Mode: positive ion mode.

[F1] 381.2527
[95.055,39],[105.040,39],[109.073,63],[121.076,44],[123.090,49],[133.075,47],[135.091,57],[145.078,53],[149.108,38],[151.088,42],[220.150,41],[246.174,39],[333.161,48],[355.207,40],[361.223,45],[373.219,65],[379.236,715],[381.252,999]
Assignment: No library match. Formula: undetermined. Low-mass fragments fit 133.075 C8H9N2+, 121.076 C7H9N2+. Observed at 4.8 min.

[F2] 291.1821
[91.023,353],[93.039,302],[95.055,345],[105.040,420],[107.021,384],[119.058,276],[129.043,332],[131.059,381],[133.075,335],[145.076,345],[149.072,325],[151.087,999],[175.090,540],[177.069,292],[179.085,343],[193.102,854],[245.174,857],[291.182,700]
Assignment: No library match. Formula: undetermined. Low-mass fragments fit 145.076 C9H9N2+. Observed at 4.6 min.

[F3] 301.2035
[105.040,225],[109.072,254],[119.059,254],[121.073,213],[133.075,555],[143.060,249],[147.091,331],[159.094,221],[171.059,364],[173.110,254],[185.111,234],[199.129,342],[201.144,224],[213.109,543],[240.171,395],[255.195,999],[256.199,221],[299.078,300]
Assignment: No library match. Formula: undetermined. Low-mass fragments fit 147.091 C9H11N2+, 143.060 C9H7N2+. Observed at 4.6 min.

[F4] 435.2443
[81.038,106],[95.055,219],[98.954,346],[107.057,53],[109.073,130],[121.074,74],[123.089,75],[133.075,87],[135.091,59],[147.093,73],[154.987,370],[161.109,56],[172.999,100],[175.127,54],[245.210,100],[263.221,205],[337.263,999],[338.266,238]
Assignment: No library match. Formula: undetermined. Low-mass fragments fit 135.091 C8H11N2+, 133.075 C8H9N2+. Observed at 5.0 min.

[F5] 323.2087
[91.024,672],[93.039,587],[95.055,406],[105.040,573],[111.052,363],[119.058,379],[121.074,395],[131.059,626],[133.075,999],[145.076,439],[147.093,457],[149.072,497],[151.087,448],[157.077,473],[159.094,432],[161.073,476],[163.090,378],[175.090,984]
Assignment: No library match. Formula: undetermined. Low-mass fragments fit 145.076 C9H9N2+. Observed at 4.7 min.

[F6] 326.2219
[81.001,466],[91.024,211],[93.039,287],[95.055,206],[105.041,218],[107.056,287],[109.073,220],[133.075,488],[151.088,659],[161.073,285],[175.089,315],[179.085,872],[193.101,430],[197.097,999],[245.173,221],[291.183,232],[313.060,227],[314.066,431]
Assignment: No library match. Formula: undetermined. Precursor loses H2O + NH3 to 291.183. Observed at 4.7 min.

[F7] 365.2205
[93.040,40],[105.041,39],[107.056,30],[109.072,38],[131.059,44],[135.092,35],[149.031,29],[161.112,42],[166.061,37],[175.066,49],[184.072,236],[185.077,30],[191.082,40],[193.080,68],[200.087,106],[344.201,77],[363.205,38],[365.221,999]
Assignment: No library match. Formula: undetermined. Low-mass fragments fit 135.092 C8H11N2+. Observed at 4.9 min.

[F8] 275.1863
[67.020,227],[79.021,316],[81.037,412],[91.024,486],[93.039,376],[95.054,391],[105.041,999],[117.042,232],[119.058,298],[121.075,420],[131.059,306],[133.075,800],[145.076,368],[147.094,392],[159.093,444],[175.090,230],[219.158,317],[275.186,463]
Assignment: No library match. Formula: undetermined. Low-mass fragments fit 145.076 C9H9N2+, 133.075 C8H9N2+. Observed at 4.9 min.

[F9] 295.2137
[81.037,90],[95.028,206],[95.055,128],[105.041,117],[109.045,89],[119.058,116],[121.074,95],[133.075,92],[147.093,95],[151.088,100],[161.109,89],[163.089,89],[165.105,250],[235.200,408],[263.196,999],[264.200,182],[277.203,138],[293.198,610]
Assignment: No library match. Formula: undetermined. Precursor loses H2O to 277.203. Observed at 4.7 min.

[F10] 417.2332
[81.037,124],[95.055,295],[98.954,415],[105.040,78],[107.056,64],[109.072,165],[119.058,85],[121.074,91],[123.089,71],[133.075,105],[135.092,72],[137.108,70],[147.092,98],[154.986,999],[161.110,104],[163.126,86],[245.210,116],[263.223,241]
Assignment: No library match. Formula: undetermined. Low-mass fragments fit 147.092 C9H11N2+, 137.108 C8H13N2+, 135.092 C8H11N2+, 133.075 C8H9N2+. Observed at 5.0 min.

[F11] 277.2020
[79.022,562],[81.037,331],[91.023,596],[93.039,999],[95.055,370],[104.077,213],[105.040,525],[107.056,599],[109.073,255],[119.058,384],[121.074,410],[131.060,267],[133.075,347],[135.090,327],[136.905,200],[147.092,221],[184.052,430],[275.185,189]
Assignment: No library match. Formula: undetermined. Low-mass fragments fit 133.075 C8H9N2+, 131.060 C8H7N2+. Observed at 4.8 min.

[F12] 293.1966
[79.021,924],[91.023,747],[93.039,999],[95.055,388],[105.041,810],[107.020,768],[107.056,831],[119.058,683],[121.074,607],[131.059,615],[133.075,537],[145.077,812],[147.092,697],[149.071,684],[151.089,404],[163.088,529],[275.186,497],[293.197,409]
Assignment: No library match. Formula: undetermined. Precursor loses H2O to 275.186. Low-mass fragments fit 147.092 C9H11N2+. Observed at 5.0 min.

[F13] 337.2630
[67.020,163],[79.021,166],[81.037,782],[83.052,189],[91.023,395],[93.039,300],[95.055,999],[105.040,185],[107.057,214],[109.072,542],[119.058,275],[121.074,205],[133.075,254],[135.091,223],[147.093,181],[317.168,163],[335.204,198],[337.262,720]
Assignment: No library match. Formula: undetermined. Low-mass fragments fit 135.091 C8H11N2+, 133.075 C8H9N2+. Observed at 5.0 min.

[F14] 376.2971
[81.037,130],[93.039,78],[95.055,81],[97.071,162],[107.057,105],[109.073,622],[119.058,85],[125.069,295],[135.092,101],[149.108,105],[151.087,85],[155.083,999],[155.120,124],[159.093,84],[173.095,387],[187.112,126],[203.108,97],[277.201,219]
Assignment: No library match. Formula: undetermined. Low-mass fragments fit 151.087 C8H11N2O+, 135.092 C8H11N2+. Observed at 4.8 min.

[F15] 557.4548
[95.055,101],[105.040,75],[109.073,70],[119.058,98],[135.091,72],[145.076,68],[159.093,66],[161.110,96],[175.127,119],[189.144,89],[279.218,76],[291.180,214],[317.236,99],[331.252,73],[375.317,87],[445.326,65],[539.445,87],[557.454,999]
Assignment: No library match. Formula: undetermined. Low-mass fragments fit 145.076 C9H9N2+, 135.091 C8H11N2+. Observed at 5.0 min.

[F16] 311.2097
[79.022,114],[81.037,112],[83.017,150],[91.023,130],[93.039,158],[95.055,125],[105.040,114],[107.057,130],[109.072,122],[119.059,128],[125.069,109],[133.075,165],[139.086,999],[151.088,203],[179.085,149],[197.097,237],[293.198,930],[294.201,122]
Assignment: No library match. Tentative formulas, best first: C15H27N4O3+ 0.11. Precursor loses H2O to 293.198. Observed at 4.8 min.

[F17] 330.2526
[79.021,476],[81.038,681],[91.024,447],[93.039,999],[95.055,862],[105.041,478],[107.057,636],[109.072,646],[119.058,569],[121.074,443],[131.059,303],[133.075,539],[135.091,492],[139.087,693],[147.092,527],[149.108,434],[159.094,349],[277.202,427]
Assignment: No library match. Formula: undetermined. Low-mass fragments fit 147.092 C9H11N2+, 139.087 C7H11N2O+, 135.091 C8H11N2+. Observed at 4.6 min.

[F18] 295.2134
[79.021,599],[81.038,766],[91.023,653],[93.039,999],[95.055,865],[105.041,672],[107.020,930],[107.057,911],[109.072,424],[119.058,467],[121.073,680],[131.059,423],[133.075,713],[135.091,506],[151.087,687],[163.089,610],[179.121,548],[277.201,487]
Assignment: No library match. Formula: undetermined. Precursor loses H2O to 277.201. Low-mass fragments fit 135.091 C8H11N2+. Observed at 5.1 min.

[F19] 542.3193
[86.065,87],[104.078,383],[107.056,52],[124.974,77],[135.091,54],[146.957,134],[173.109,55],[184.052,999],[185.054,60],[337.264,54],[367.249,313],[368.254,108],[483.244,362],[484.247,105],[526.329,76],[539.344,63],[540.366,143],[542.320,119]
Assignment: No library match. Formula: undetermined. Precursor loses C3H9N to 483.244. Low-mass fragments fit 135.091 C8H11N2+. Observed at 4.9 min.

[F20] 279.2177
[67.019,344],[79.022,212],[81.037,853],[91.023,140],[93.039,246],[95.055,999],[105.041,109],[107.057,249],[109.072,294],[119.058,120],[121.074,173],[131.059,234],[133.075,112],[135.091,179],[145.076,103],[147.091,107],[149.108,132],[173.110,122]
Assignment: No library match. Formula: undetermined. Low-mass fragments fit 147.091 C9H11N2+, 135.091 C8H11N2+. Observed at 5.1 min.

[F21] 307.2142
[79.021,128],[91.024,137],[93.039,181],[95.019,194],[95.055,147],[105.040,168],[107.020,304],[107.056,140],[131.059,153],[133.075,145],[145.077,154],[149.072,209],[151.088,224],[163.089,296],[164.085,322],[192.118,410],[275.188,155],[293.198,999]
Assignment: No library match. Formula: undetermined. Precursor loses CH4O to 275.188. Observed at 4.9 min.

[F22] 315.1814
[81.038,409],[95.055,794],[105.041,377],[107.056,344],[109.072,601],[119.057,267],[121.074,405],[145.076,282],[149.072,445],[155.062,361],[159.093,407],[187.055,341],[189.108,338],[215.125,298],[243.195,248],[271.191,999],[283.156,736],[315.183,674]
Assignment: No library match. Formula: undetermined. Precursor loses CO2 to 271.191. Low-mass fragments fit 145.076 C9H9N2+. Observed at 4.9 min.

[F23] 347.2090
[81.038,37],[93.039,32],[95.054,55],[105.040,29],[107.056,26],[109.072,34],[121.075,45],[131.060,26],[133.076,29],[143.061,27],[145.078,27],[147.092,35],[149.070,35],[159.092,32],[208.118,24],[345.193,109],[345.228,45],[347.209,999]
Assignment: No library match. Formula: undetermined. Low-mass fragments fit 133.076 C8H9N2+, 131.060 C8H7N2+. Observed at 4.9 min.

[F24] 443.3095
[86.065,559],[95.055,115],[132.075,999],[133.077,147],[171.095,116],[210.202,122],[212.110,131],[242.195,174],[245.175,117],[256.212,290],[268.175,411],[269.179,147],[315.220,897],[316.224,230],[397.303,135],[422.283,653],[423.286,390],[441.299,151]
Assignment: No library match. Formula: undetermined. Precursor loses CH2O2 to 397.303. Observed at 4.6 min.

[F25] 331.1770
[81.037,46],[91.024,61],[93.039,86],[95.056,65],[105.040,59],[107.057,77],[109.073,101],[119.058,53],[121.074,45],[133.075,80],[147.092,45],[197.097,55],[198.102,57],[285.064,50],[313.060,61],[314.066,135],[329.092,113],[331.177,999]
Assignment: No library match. Formula: undetermined. Low-mass fragments fit 147.092 C9H11N2+, 133.075 C8H9N2+. Observed at 4.7 min.

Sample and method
Source: Clitocybe salmonilamella
MS platform: impact HD
Run details: extract: methanol; setting: wild collected, mushroom festival, rural; material: mushroom fruiting body tissue
Study: Mount Pisgah Mushrooms 2019 Samples
Repository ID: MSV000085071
